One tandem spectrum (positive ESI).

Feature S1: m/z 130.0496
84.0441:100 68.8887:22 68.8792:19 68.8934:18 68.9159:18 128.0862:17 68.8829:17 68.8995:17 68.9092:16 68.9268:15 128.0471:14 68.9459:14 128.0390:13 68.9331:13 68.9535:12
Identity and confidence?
Likely formula C5H7NO3 ([M+H]+, ion C5H8NO3+). Some main peaks are unassigned, so the spectrum may be mixed. Observed at 509 s.

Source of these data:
Organism: Homo sapiens
MS platform: LTQ Orbitrap
Sample: treatment: bilberry (Vaccinium myrtillus) supplement; method: positive ionization, DDA, LTQ Orbitrap; time: 120 min; material: urine
Study: FBMN Bilberry Blueberry Intervention Human Trial Urine
